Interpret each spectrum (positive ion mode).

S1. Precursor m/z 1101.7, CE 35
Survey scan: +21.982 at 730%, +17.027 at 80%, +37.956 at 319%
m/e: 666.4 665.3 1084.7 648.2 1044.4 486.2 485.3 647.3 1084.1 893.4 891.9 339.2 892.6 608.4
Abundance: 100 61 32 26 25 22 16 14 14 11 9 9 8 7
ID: Tentatively Aureobasidin A, CCC(C)C1NC(=O)C2CCCN2C(=O)C(Cc2ccccc2)N(C)C(=O)C(Cc2ccccc2)NC(=O)C(C(C)C)N(C)C(=O)C(C(C)CC)OC(=O)C(C(C)(C)O)N(C)C(=O)C(CC(C)C)NC(=O)C(C(C)C)N(C)C1=O or a related isomer (C60H92N8O11, [M+H]+). Confidence 0.62. RT = 53.1 min

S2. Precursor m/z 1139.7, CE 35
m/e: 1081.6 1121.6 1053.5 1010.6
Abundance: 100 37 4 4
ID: Ion formula probably C60H92KN8O11+. Another ion of the same compound would help confirm this. RT = 27.5 min

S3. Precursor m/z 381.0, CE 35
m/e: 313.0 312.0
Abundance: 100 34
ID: Likely inorganic or metal-containing ion. Confidence 0.80. RT = 31.9 min

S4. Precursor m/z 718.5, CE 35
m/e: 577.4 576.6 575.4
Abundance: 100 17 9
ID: Ion formula probably C39H77NO8P+. A better scan would help confirm this. RT = 46.5 min

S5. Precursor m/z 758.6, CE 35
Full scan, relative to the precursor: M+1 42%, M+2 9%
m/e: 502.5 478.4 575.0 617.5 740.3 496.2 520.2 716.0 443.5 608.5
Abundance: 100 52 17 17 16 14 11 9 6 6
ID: Ion formula probably C42H81NO8P+. A better scan would help confirm this. Confidence 0.69. RT = 38.9 min

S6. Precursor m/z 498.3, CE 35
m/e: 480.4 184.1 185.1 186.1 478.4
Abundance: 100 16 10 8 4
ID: Ion formula probably C24H51NO7P+. What was isolated is the M+2 isotope of that ion. RT = 42.9 min

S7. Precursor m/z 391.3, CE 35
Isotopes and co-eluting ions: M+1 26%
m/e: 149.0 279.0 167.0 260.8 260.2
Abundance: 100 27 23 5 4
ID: Likely siloxane background ion. A better scan would help confirm this. Confidence 0.93. RT = 50.3 min

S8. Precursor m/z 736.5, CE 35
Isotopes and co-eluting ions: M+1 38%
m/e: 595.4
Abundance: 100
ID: Ion formula probably C41H71NO8P+. A better scan would help confirm this. Confidence 0.69. RT = 44.3 min

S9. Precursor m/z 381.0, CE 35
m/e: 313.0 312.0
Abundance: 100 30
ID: Likely inorganic or metal-containing ion. A better scan would help confirm this. Confidence 0.78. RT = 33.9 min

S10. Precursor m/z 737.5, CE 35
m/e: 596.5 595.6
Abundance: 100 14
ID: Ion formula probably C41H71NO8P+. What was isolated is the M+1 isotope of that ion. Confidence 0.59. RT = 44.4 min

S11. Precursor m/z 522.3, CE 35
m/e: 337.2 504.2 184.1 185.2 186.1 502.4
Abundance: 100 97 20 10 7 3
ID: Ion formula probably C26H51NO7P+. What was isolated is the M+2 isotope of that ion. The spectrum may be mixed. RT = 39.7 min

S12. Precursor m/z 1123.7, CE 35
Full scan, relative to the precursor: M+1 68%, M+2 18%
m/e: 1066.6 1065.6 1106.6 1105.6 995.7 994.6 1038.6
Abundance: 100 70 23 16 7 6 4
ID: Tentatively Aureobasidin A, CCC(C)C1NC(=O)C2CCCN2C(=O)C(Cc2ccccc2)N(C)C(=O)C(Cc2ccccc2)NC(=O)C(C(C)C)N(C)C(=O)C(C(C)CC)OC(=O)C(C(C)(C)O)N(C)C(=O)C(CC(C)C)NC(=O)C(C(C)C)N(C)C1=O or a related isomer (C60H92N8O11, [M+Na]+). Confidence 0.60. RT = 34.9 min

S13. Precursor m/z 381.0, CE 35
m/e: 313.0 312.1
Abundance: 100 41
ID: Likely inorganic or metal-containing ion. A better scan would help confirm this. Confidence 0.78. RT = 35.0 min

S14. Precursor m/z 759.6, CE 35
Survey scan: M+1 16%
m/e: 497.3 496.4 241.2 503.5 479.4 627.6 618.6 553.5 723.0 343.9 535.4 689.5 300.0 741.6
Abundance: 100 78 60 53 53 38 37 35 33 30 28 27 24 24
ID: Ion formula probably C42H81NO8P+. What was isolated is the M+1 isotope of that ion. RT = 45.6 min

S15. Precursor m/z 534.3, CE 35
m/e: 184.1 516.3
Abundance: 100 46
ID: Ion formula probably C26H49NO8P+. A better scan would help confirm this. Confidence 0.70. RT = 31.0 min

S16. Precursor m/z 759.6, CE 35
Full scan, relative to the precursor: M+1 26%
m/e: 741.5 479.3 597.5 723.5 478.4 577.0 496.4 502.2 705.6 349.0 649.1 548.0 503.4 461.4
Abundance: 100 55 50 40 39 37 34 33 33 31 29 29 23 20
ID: Ion formula probably C42H81NO8P+. What was isolated is the M+1 isotope of that ion. RT = 51.6 min

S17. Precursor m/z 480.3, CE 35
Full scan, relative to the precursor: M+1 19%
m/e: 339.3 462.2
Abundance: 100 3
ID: Ion formula probably C23H47NO7P+. A better scan would help confirm this. RT = 40.5 min

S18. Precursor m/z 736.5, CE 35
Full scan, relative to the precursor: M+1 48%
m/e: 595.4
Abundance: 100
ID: Ion formula probably C41H71NO8P+. A better scan would help confirm this. RT = 44.0 min

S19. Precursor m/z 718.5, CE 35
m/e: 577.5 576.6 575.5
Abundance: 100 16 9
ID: Ion formula probably C39H77NO8P+. A better scan would help confirm this. Confidence 0.84. RT = 46.4 min

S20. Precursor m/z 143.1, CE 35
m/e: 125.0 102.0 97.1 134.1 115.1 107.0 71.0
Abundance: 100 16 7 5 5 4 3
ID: Ion formula probably C7H15N2O+. RT = 30.1 min

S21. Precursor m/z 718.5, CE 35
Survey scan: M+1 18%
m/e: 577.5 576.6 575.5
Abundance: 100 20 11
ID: Ion formula probably C39H77NO8P+. A better scan would help confirm this. Confidence 0.70. RT = 46.7 min

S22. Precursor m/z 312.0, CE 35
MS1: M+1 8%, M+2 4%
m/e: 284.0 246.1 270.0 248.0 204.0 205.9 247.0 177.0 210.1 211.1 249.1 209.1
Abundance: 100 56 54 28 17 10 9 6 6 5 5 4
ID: Likely inorganic or metal-containing ion. A better scan would help confirm this. Confidence 0.78. RT = 55.2 min

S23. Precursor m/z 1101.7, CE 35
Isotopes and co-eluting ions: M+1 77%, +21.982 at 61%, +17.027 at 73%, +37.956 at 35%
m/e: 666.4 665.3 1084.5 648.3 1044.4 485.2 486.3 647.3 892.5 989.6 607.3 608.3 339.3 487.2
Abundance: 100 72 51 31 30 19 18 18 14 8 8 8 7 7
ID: Tentatively Aureobasidin A, CCC(C)C1NC(=O)C2CCCN2C(=O)C(Cc2ccccc2)N(C)C(=O)C(Cc2ccccc2)NC(=O)C(C(C)C)N(C)C(=O)C(C(C)CC)OC(=O)C(C(C)(C)O)N(C)C(=O)C(CC(C)C)NC(=O)C(C(C)C)N(C)C1=O or a related isomer (C60H92N8O11, [M+H]+). Confidence 0.56. RT = 27.9 min.
Structure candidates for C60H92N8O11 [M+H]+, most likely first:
Aureobasidin A, CCC(C)C1NC(=O)C2CCCN2C(=O)C(Cc2ccccc2)N(C)C(=O)C(Cc2ccccc2)NC(=O)C(C(C)C)N(C)C(=O)C(C(C)CC)OC(=O)C(C(C)(C)O)N(C)C(=O)C(CC(C)C)NC(=O)C(C(C)C)N(C)C1=O: 56%
CCC(C)C1OC(=O)C(C(C)(C)O)N(C)C(=O)C(CC(C)C)NC(=O)C(C(C)C)N(C)C(=O)C(CC(C)C)NC(=O)C2CCCN2C(=O)C(Cc2ccccc2)N(C)C(=O)C(Cc2ccccc2)NC(=O)C(C(C)C)N(C)C1=O: 6%
CCC(C)C1N=C(O)C2CCCN2C(=O)C(C(O)c2ccccc2)N(C)C(=O)C(Cc2ccccc2)N=C(O)C(C(C)C)N(C)C(=O)C(C(C)CC)OC(=O)C(C(C)C)N(C)C(=O)C(CC(C)C)N=C(O)C(C(C)C)N(C)C1=O: 4%
other: 34%

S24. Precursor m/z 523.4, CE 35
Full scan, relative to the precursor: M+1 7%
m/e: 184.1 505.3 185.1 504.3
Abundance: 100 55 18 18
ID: Ion formula probably C26H53NO7P+. What was isolated is the M+1 isotope of that ion. Confidence 0.69. RT = 43.3 min

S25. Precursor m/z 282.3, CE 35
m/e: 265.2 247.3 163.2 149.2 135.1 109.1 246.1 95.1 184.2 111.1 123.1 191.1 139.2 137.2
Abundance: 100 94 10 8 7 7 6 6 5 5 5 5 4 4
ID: Ion formula probably C18H36NO+. This spectrum alone may not be enough to confirm it. RT = 53.8 min

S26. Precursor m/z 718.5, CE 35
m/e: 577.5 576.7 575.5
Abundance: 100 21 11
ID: Ion formula probably C39H77NO8P+. A better scan would help confirm this. RT = 46.3 min

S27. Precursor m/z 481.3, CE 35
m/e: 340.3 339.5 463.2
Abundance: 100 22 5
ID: A weak lead: LPE 18:1, C23H46NO7P, [M+H]+. What was isolated is the M+1 isotope of that ion. Confidence 0.64. RT = 40.3 min

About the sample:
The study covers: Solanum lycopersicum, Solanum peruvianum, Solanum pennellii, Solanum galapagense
Instrument: LTQ-FT (Thermo Fisher Scientific)
This injection: cultivar: LA1589; organism: Solanum pimpinellifolium; tissue: fruit
Title: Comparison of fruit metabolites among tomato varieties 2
